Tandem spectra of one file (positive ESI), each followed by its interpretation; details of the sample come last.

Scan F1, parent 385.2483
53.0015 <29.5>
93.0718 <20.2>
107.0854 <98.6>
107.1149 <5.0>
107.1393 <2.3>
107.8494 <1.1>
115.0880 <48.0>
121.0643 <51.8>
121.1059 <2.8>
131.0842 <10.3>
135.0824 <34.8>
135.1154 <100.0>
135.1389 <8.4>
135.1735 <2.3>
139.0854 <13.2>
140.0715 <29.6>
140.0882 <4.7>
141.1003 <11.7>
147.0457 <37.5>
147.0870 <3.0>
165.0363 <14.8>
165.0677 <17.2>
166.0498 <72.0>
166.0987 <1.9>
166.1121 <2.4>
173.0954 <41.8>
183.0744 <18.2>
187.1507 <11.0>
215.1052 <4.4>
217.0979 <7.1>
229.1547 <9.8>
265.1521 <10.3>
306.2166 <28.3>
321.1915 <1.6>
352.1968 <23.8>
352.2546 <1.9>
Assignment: Ion C23H33N2O3+, likely [M+H]+ of C23H32N2O3; structure open. Observed at 700 s.

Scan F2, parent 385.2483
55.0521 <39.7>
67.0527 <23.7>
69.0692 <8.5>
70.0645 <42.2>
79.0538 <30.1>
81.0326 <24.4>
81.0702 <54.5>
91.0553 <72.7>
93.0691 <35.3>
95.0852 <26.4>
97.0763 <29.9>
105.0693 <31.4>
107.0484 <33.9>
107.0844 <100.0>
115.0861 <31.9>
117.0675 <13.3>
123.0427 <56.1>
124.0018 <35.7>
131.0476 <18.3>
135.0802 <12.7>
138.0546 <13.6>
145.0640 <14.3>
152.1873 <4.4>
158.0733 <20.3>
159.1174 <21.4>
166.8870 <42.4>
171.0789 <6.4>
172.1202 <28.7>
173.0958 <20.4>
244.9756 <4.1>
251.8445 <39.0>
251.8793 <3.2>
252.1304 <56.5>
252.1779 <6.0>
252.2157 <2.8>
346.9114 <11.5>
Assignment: Ion C23H33N2O3+, likely [M+H]+ of C23H32N2O3; structure open. This scan alone may not settle the call. Observed at 700 s.
Annotated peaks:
  173.0958 = C12H13O+
  159.1174 = C12H15+
  158.0733 = C11H10O+•
  145.0640 = C10H9O+
  138.0546 = C7H8NO2+
  135.0802 = C9H11O+
  115.0861 = C5H11N2O+
  107.0844 = C8H11+
  107.0484 = C7H7O+
  105.0693 = C8H9+
  97.0763 = C5H9N2+
  95.0852 = C7H11+
  93.0691 = C7H9+
  81.0702 = C6H9+
  81.0326 = C5H5O+
  79.0538 = C6H7+
  70.0645 = C4H8N+
  69.0692 = C5H9+

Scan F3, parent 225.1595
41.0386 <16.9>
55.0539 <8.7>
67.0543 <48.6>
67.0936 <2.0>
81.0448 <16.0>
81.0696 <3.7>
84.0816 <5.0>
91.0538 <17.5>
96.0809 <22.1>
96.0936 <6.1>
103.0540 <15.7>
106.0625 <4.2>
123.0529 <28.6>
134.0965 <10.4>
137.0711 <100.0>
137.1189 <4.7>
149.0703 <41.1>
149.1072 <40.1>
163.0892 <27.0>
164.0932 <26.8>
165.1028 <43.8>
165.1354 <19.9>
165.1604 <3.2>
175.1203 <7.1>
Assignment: Ion formula probably C12H21N2O2+. Observed at 700 s.
Chance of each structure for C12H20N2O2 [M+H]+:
  Deoxyneo-beta-hydroxyaspergillic acid, CC(C)Cc1ncc(CC(C)(C)O)[nH]c1=O (0.13)
  not listed (0.87)
Annotated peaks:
  165.1028 = C9H13N2O+ (C3H8O lost)
  164.0932 = C9H12N2O+•
  149.1072 = C9H13N2+ (C3H8O2 lost)
  137.0711 = C7H9N2O+ (C5H12O lost)
  134.0965 = C9H12N+ (C3H9NO2 lost)
  103.0540 = C8H7+ (C4H14N2O2 lost)
  96.0809 = C6H10N+ (C6H11NO2 lost)
  91.0538 = C7H7+ (C5H14N2O2 lost)
  84.0816 = C5H10N+ (C7H11NO2 lost)
  81.0448 = C4H5N2+ (C8H16O2 lost)
  67.0543 = C5H7+ (C7H14N2O2 lost)
  55.0539 = C4H7+ (C8H14N2O2 lost)
  41.0386 = C3H5+ (C9H16N2O2 lost)

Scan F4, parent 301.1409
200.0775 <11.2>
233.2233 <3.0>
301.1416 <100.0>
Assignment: Ion formula probably C16H22NaO4+. This scan alone may not settle the call. Observed at 700 s.

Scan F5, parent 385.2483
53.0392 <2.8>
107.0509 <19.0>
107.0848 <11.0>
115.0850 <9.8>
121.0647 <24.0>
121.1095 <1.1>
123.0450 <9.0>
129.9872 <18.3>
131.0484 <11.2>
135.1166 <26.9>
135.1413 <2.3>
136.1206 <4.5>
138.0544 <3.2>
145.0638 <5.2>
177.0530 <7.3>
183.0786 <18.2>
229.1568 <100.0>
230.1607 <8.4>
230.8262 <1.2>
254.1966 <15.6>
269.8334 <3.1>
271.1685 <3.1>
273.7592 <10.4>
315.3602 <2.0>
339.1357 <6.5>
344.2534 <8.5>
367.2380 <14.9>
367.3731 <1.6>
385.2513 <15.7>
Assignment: Ion formula probably C23H33N2O3+. This scan alone may not settle the call. Observed at 701 s.

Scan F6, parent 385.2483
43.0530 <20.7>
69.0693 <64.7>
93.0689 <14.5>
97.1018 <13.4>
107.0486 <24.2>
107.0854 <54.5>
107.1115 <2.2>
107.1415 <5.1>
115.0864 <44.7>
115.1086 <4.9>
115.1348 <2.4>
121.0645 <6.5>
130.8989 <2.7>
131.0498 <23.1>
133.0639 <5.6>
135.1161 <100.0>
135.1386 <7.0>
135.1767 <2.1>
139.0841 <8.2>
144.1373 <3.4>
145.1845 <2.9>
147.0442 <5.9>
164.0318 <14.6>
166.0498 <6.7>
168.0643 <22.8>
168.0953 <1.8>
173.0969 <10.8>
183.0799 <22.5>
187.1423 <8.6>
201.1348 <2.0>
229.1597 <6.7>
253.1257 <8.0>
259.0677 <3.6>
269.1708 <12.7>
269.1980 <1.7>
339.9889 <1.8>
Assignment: Ion formula probably C23H33N2O3+. Observed at 701 s.
Annotated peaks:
  183.0799 = C13H11O+
  168.0643 = C8H10NO3+
  166.0498 = C8H8NO3+
  147.0442 = C9H7O2+
  135.1161 = C10H15+
  133.0639 = C9H9O+
  131.0498 = C9H7O+
  121.0645 = C8H9O+
  115.0864 = C5H11N2O+
  107.0854 = C8H11+
  107.0486 = C7H7O+
  97.1018 = C7H13+
  93.0689 = C7H9+
  69.0693 = C5H9+

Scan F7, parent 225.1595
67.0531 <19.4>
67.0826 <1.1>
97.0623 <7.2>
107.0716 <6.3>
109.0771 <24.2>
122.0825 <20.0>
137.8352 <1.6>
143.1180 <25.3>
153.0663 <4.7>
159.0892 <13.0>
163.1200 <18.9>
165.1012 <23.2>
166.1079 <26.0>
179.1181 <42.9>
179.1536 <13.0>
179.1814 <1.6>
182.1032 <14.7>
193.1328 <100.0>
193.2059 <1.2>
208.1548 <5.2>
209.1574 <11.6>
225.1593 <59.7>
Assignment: Ion C12H21N2O2+, likely [M+H]+ of C12H20N2O2; structure open. Observed at 703 s.
Chance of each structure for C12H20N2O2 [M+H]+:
  Aspergillic acid, CCC(C)c1cnc(CC(C)C)c(=O)n1O (0.28)
  not listed (0.72)
Annotated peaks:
  225.1593 = C12H21N2O2+ (precursor)
  193.1328 = C11H17N2O+ (CH4O lost)
  179.1536 = C11H19N2+ (CH2O2 lost)
  179.1181 = C10H15N2O+ (C2H6O lost)
  165.1012 = C9H13N2O+ (C3H8O lost)
  153.0663 = C7H9N2O2+ (C5H12 lost)
  143.1180 = C7H15N2O+ (C5H6O lost)
  67.0531 = C5H7+ (C7H14N2O2 lost)

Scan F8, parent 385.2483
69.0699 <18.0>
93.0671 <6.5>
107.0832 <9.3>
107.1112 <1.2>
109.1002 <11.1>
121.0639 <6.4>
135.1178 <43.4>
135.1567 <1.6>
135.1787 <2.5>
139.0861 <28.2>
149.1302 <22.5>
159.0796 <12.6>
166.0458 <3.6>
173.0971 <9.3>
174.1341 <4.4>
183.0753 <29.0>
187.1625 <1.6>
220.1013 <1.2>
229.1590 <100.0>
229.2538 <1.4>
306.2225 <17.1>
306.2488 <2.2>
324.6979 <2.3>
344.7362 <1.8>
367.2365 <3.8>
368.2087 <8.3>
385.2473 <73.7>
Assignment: Ion C23H33N2O3+, likely [M+H]+ of C23H32N2O3; structure open. Observed at 703 s.
Annotated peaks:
  385.2473 = C23H33N2O3+ (precursor)
  229.1590 = C16H21O+ (C7H12N2O2 lost)
  183.0753 = C8H11N2O3+
  159.0796 = C11H11O+
  139.0861 = C7H11N2O+
  121.0639 = C8H9O+
  109.1002 = C8H13+
  69.0699 = C5H9+

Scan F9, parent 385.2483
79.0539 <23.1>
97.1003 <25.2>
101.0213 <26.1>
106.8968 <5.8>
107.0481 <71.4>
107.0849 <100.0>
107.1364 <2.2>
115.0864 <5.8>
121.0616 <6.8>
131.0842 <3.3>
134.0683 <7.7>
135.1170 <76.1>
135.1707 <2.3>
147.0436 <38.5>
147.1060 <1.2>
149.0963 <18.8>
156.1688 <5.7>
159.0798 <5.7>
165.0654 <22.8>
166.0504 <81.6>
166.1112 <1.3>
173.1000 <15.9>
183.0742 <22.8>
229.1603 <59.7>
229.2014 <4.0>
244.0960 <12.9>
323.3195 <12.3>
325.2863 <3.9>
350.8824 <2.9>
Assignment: Ion formula probably C23H33N2O3+. Observed at 703 s.
Annotated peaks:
  244.0960 = C14H14NO3+ (C9H19N lost)
  166.0504 = C8H8NO3+
  165.0654 = C8H9N2O2+
  159.0798 = C11H11O+
  149.0963 = C10H13O+
  147.0436 = C9H7O2+
  135.1170 = C10H15+
  115.0864 = C5H11N2O+
  107.0849 = C8H11+
  107.0481 = C7H7O+
  97.1003 = C7H13+
  79.0539 = C6H7+

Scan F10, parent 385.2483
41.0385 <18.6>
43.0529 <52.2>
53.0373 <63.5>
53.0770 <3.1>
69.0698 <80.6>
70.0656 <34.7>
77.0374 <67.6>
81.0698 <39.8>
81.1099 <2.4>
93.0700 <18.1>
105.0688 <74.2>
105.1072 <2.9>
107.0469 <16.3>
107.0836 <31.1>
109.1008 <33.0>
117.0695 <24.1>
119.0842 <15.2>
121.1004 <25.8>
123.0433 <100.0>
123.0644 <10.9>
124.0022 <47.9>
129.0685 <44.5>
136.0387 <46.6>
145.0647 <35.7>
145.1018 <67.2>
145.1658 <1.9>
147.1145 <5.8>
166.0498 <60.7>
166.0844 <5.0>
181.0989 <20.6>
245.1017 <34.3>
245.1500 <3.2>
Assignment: Ion formula probably C23H33N2O3+. Observed at 703 s.
Chance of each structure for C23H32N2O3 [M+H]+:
  Zipeprol, COC(CN1CCN(CC(O)C(OC)c2ccccc2)CC1)c1ccccc1 (0.10)
  not listed (0.90)
Annotated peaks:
  166.0498 = C8H8NO3+
  145.1018 = C11H13+
  145.0647 = C10H9O+
  136.0387 = C7H6NO2+
  123.0433 = C7H7O2+
  121.1004 = C9H13+
  117.0695 = C9H9+
  109.1008 = C8H13+
  105.0688 = C8H9+
  93.0700 = C7H9+
  81.0698 = C6H9+
  70.0656 = C4H8N+
  69.0698 = C5H9+
  41.0385 = C3H5+

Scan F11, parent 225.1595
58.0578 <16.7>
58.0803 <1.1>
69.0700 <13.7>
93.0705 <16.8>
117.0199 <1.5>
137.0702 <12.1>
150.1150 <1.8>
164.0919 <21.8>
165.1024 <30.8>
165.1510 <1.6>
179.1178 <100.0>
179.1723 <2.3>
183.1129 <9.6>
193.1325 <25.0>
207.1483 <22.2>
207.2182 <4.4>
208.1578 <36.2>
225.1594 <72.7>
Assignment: Ion C12H21N2O2+, likely [M+H]+ of C12H20N2O2; structure open. Likely class: Diazines. Observed at 705 s.
Chance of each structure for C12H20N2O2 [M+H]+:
  Aspergillic acid, CCC(C)c1cnc(CC(C)C)c(=O)n1O (0.36)
  not listed (0.64)
Annotated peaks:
  225.1594 = C12H21N2O2+ (precursor)
  207.1483 = C12H19N2O+ (H2O lost)
  193.1325 = C11H17N2O+ (CH4O lost)
  183.1129 = C9H15N2O2+ (C3H6 lost)
  179.1178 = C10H15N2O+ (C2H6O lost)
  165.1024 = C9H13N2O+ (C3H8O lost)
  137.0702 = C7H9N2O+ (C5H12O lost)
  93.0705 = C7H9+ (C5H12N2O2 lost)
  69.0700 = C5H9+ (C7H12N2O2 lost)

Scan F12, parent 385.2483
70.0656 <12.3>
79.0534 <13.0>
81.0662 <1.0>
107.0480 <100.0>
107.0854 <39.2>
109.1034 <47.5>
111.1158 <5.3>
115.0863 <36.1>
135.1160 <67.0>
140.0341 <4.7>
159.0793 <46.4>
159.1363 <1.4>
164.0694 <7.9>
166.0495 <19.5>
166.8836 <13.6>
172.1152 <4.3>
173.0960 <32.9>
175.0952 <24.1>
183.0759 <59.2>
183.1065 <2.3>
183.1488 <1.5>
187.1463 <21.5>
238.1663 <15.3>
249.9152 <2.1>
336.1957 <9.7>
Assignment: Ion formula probably C23H33N2O3+. Observed at 706 s.
Annotated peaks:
  336.1957 = C22H26NO2+ (CH7NO lost)
  238.1663 = C13H22N2O2+•
  183.0759 = C8H11N2O3+
  173.0960 = C12H13O+
  166.0495 = C8H8NO3+
  164.0694 = C9H10NO2+
  159.0793 = C11H11O+
  140.0341 = C6H6NO3+
  135.1160 = C10H15+
  115.0863 = C5H11N2O+
  111.1158 = C8H15+
  107.0854 = C8H11+
  107.0480 = C7H7O+
  79.0534 = C6H7+
  70.0656 = C4H8N+

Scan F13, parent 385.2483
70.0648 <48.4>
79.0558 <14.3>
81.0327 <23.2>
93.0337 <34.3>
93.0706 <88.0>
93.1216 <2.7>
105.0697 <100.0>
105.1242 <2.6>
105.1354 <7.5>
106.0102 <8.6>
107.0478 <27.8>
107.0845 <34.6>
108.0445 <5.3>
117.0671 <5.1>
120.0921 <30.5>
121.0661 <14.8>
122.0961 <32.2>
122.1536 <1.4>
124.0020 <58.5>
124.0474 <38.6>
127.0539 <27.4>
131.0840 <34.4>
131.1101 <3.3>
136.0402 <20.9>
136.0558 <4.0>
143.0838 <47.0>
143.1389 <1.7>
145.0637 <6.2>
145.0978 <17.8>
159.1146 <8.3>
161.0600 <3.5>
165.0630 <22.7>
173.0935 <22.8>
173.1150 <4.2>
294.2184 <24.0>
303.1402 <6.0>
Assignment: Ion formula probably C23H33N2O3+. Observed at 706 s.
Chance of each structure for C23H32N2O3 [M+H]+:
  CC(=O)OC1CCC2(C)C(=CCC3C2CCC2(C)C(C(=O)C=[N+]=[N-])CCC32)C1 (0.14)
  CC(=O)OC1CCC2(C)C(=CCC3C2CCC2(C)C(C(=O)C4N=N4)CCC32)C1 (0.07)
  CC12CCC(O)C=C1CCC1C2CCC2(C)C(O)(c3ccncn3)CCC12O (0.06)
  CC12CCC(O)CC1=CCC1C2CCC2(C)C(O)(c3ncccn3)CCC12O (0.06)
  CC12CCC(O)CC1=CCC1C2CCC2(C)C(O)(c3ccncn3)CCC12O (0.05)
  not listed (0.62)
Annotated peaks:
  294.2184 = C18H30O3+•
  145.0978 = C6H13N2O2+
  145.0637 = C10H9O+
  127.0539 = C10H7+
  122.0961 = C8H12N+
  108.0445 = C6H6NO+
  107.0845 = C8H11+
  105.0697 = C8H9+
  93.0706 = C7H9+
  93.0337 = C6H5O+
  81.0327 = C5H5O+
  70.0648 = C4H8N+

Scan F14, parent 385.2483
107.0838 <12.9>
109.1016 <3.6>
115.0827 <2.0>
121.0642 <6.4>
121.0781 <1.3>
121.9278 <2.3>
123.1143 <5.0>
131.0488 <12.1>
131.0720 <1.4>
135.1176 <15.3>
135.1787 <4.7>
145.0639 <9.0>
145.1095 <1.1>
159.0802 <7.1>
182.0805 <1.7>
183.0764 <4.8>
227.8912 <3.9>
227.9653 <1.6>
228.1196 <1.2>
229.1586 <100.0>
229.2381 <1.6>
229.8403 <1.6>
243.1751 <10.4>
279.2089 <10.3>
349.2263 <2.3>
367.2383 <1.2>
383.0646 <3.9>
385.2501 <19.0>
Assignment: Ion C23H33N2O3+, likely [M+H]+ of C23H32N2O3; structure open. Observed at 707 s.
Annotated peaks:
  385.2501 = C23H33N2O3+ (precursor)
  229.1586 = C16H21O+ (C7H12N2O2 lost)
  183.0764 = C8H11N2O3+
  159.0802 = C11H11O+
  145.0639 = C10H9O+
  131.0488 = C9H7O+
  121.0642 = C8H9O+

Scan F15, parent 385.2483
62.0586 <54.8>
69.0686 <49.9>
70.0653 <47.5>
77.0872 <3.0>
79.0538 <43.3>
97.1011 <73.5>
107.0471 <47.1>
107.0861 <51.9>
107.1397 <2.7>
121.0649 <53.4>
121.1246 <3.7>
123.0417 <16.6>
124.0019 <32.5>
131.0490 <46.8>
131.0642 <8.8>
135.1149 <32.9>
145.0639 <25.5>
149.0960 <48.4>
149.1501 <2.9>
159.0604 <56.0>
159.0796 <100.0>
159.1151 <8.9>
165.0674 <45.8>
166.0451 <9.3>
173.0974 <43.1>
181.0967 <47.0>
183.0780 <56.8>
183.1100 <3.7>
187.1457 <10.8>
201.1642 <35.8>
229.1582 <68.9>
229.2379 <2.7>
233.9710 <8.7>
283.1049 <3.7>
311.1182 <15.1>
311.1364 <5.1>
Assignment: Ion formula probably C23H33N2O3+. Observed at 707 s.
Annotated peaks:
  229.1582 = C16H21O+ (C7H12N2O2 lost)
  201.1642 = C15H21+ (C8H12N2O3 lost)
  181.0967 = C9H13N2O2+
  159.0796 = C11H11O+
  149.0960 = C10H13O+
  145.0639 = C10H9O+
  131.0490 = C9H7O+
  121.0649 = C8H9O+
  107.0861 = C8H11+
  97.1011 = C7H13+
  79.0538 = C6H7+
  70.0653 = C4H8N+

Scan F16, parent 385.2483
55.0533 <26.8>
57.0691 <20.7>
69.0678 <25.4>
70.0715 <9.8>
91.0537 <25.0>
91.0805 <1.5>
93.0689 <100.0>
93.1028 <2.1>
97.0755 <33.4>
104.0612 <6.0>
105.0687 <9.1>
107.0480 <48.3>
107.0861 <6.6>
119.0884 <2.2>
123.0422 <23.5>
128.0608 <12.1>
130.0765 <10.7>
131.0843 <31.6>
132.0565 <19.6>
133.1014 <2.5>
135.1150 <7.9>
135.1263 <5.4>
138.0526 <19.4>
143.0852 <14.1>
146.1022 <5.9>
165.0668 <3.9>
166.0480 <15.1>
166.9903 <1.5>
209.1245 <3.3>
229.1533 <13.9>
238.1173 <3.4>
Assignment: Ion formula probably C23H33N2O3+. This scan alone may not settle the call. Observed at 707 s.
Chance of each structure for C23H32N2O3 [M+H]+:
  CC(=O)OC1CCC2(C)C(=CCC3C2CCC2(C)C(C(=O)C=[N+]=[N-])CCC32)C1 (0.10)
  CC(=O)OC1CCC2(C)C(=CCC3C2CCC2(C)C(C(=O)C4N=N4)CCC32)C1 (0.05)
  CC12CCC(O)C=C1CCC1C2CCC2(C)C(O)(c3ccncn3)CCC12O (0.05)
  CC12CCC(O)CC1=CCC1C2CCC2(C)C(O)(c3ncccn3)CCC12O (0.04)
  CC12CCC(O)CC1=CCC1C2CCC2(C)C(O)(c3ccncn3)CCC12O (0.04)
  not listed (0.72)
Annotated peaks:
  229.1533 = C11H21N2O3+ (C12H12 lost)
  143.0852 = C11H11+
  132.0565 = C9H8O+•
  131.0843 = C10H11+
  107.0861 = C8H11+
  107.0480 = C7H7O+
  105.0687 = C8H9+
  97.0755 = C5H9N2+
  93.0689 = C7H9+
  91.0537 = C7H7+
  57.0691 = C4H9+
  55.0533 = C4H7+

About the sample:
Species: Aspergillus section Flavi
Instrument: Agilent Quadrupole Time-of-Flight LC/MS
This injection: material: agar culture plugs; extract: isopropanol:ethyl acetate (1:3) with 1% formic acid; medium: Czapek yeast agar (CYA); time: 7 days
Project: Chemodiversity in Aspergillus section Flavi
